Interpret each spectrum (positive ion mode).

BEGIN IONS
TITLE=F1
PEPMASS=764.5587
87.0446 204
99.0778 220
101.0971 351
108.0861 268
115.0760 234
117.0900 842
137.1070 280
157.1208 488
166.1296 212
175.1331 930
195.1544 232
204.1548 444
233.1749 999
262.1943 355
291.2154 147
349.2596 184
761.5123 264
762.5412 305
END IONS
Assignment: Tentative composition C44H79NO7P+. A better scan would help confirm this. Retention time: 8.6 min.

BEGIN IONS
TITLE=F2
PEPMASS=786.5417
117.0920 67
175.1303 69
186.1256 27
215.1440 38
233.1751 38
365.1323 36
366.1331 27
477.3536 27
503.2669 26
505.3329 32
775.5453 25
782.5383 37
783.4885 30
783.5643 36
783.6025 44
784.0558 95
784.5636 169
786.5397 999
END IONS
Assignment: Tentative composition C46H77NO7P+. A better scan would help confirm this. Retention time: 8.5 min.

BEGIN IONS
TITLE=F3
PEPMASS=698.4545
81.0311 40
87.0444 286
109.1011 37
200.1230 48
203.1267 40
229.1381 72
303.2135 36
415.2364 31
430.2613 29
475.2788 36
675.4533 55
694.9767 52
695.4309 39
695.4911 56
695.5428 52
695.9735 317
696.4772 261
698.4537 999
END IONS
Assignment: By mass alone: 109.1011 C8H13+, 87.0444 C4H7O2+. No formula scored well. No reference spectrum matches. Retention time: 8.5 min.

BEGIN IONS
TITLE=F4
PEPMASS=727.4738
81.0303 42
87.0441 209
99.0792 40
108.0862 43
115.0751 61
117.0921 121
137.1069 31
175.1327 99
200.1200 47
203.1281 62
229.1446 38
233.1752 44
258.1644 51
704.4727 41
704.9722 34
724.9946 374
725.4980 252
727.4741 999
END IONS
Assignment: By mass alone: 137.1069 C8H13N2+, 87.0441 C4H7O2+. No formula scored well. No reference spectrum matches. Retention time: 8.6 min.

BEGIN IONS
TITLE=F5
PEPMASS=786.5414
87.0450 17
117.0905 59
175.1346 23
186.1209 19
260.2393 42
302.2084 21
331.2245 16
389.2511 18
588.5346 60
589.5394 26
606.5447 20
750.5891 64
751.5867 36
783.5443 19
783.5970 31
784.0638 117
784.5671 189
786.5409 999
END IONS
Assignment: Tentative composition C46H77NO7P+. A better scan would help confirm this. Retention time: 8.5 min.

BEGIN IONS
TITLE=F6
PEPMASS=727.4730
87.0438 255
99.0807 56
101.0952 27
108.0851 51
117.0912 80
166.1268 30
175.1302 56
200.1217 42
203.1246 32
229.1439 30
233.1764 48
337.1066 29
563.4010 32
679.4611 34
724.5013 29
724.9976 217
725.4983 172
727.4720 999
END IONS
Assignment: By mass alone: 117.0912 C6H13O2+, 99.0807 C6H11O+, 87.0438 C4H7O2+. No formula scored well. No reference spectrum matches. Retention time: 8.6 min.

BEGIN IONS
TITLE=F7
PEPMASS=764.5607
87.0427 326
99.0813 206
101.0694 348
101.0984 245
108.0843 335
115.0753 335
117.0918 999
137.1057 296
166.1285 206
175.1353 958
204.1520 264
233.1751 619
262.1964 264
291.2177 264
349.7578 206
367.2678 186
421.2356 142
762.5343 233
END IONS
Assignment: Tentatively the lipid PC 36:4 (C44H80NO8P, [M+H-H2O]+). A better scan would help confirm this. Confidence 0.68. Retention time: 8.5 min.
Fragment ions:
  m/z 421.2356 C20H38O7P+
  m/z 233.1751 C12H25O4+
  m/z 175.1353 C12H17N+•
  m/z 117.0918 C6H13O2+
  m/z 115.0753 C6H11O2+
  m/z 99.0813 C6H11O+

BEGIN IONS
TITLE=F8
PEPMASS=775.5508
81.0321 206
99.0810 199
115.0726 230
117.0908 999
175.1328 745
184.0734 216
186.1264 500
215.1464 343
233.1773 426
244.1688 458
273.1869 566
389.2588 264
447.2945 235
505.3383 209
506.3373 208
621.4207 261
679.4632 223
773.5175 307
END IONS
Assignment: By mass alone: 99.0810 C6H11O+. No formula scored well. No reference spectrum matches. Retention time: 8.5 min.

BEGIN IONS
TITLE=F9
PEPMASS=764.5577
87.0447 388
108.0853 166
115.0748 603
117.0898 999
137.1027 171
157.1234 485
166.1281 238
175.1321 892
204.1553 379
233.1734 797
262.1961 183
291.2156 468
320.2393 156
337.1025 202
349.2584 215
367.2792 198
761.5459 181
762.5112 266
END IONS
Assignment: Tentative composition C44H79NO7P+. A better scan would help confirm this. Retention time: 8.6 min.

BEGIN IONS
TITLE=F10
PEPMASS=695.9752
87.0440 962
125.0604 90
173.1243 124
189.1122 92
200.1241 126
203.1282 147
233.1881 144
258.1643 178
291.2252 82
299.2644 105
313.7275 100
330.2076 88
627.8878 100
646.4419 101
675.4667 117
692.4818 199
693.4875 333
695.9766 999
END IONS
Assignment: By mass alone: 125.0604 C7H9O2+, 87.0440 C4H7O2+. No formula scored well. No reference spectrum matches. Retention time: 8.4 min.

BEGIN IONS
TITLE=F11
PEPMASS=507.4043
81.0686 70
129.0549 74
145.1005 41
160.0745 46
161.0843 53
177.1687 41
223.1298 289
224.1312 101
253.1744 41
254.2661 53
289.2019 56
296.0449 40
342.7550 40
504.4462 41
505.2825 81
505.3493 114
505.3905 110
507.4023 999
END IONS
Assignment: Tentative composition C29H56NaO5+. A better scan would help confirm this. Retention time: 8.4 min.

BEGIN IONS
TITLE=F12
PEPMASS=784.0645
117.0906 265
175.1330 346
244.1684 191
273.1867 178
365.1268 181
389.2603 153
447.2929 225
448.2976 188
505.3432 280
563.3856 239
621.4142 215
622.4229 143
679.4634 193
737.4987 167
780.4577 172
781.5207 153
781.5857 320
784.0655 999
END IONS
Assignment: No formula scored well. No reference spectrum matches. Retention time: 8.6 min.

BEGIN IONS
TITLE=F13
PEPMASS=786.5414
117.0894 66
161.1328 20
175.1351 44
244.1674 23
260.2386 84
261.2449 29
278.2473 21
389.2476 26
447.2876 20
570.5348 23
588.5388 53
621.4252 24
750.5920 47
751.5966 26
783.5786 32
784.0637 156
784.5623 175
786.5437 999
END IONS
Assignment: Tentative composition C46H77NO7P+. A better scan would help confirm this. Retention time: 8.5 min.

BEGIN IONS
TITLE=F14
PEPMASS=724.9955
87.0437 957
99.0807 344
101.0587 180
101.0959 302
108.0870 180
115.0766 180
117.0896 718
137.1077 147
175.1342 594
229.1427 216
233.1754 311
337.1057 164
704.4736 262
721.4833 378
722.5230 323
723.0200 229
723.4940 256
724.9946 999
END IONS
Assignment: By mass alone: 137.1077 C8H13N2+, 99.0807 C6H11O+, 87.0437 C4H7O2+. No formula scored well. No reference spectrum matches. Retention time: 8.6 min.

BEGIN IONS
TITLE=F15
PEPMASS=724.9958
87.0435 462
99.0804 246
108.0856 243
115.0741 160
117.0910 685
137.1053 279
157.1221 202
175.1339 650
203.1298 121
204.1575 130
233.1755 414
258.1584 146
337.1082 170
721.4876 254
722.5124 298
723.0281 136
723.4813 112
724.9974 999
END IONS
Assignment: By mass alone: 117.0910 C6H13O2+, 99.0804 C6H11O+, 87.0435 C4H7O2+. No formula scored well. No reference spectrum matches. Retention time: 8.6 min.

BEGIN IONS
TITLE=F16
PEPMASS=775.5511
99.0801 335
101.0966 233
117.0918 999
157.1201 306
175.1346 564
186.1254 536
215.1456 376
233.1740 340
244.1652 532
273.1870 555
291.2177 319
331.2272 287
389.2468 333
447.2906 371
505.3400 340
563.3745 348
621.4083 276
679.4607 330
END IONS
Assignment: By mass alone: 101.0966 C6H13O+. No formula scored well. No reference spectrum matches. Retention time: 8.6 min.

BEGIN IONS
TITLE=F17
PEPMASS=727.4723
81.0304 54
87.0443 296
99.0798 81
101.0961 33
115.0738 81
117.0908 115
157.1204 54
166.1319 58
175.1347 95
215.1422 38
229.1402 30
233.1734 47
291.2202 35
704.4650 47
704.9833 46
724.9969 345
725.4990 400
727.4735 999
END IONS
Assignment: By mass alone: 101.0961 C6H13O+, 87.0443 C4H7O2+. No formula scored well. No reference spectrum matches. Retention time: 8.6 min.

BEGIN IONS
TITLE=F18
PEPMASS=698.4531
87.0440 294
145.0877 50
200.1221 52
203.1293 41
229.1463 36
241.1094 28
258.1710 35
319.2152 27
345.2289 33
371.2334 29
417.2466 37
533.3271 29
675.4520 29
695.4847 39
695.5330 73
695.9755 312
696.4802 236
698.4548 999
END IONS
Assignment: By mass alone: 87.0440 C4H7O2+. No formula scored well. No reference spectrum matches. Retention time: 8.4 min.

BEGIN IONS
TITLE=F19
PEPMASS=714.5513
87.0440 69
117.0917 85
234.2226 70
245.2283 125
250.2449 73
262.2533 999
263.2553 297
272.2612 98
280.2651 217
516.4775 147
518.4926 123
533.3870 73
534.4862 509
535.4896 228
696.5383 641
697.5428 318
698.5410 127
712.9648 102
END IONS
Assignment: Tentatively the lipid HexCer 34:2;O3 (C40H75NO9, [M+H]+). Confidence 0.58. Retention time: 8.5 min.
Fragment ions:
  m/z 696.5383 C40H74NO8+ loss of H2O
  m/z 534.4862 C34H64NO3+
  m/z 518.4926 C34H64NO2+
  m/z 516.4775 C34H62NO2+
  m/z 262.2533 C18H32N+
  m/z 234.2226 C16H28N+
  m/z 117.0917 C6H13O2+
  m/z 87.0440 C4H7O2+

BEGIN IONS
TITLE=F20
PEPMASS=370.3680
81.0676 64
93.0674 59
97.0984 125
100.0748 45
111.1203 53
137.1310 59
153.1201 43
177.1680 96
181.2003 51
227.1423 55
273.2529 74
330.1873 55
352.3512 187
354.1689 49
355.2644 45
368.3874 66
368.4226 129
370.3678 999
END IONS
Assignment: Tentative composition C23H48NO2+. Retention time: 8.6 min.

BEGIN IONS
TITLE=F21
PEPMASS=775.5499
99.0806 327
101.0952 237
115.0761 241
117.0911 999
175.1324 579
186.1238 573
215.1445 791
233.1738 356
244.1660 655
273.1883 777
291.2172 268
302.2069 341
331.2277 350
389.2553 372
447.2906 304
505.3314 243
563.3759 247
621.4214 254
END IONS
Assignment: By mass alone: 117.0911 C6H13O2+, 115.0761 C6H11O2+, 99.0806 C6H11O+. No formula scored well. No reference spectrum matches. Retention time: 8.6 min.

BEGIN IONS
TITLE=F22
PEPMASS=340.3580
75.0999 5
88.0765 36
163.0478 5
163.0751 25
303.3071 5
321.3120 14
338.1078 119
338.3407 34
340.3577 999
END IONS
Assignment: Tentative composition C22H46NO+. Retention time: 8.6 min.

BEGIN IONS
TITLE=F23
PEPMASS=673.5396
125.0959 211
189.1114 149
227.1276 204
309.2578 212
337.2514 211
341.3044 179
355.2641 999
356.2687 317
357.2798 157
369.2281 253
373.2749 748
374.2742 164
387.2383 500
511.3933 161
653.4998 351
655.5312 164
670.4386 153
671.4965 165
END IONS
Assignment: Tentative composition C42H73O6+. Confidence 0.58. Retention time: 8.6 min.
Fragment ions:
  m/z 655.5312 C42H71O5+ loss of H2O
  m/z 373.2749 C24H37O3+
  m/z 369.2281 C20H33O6+
  m/z 357.2798 C24H37O2+
  m/z 355.2641 C24H35O2+
  m/z 341.3044 C21H41O3+
  m/z 337.2514 C24H33O+
  m/z 309.2578 C23H33+
  m/z 227.1276 C12H19O4+
  m/z 189.1114 C9H17O4+
  m/z 125.0959 C8H13O+

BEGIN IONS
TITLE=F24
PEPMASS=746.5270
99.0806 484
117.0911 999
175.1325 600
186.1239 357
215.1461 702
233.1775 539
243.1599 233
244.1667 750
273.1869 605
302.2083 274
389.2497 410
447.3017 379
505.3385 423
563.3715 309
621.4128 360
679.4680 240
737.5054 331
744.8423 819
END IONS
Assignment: By mass alone: 117.0911 C6H13O2+, 99.0806 C6H11O+. No formula scored well. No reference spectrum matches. Retention time: 8.4 min.

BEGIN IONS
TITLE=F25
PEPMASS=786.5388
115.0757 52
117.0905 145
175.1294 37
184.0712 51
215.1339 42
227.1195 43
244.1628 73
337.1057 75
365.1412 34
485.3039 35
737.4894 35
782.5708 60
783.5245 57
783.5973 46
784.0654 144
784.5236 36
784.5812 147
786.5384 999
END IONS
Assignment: Tentative composition C46H77NO7P+. A better scan would help confirm this. Retention time: 8.5 min.

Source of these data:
Source: Homo sapiens
Acquired on: maXis
Material: feces
Dataset: Danone fermentation study
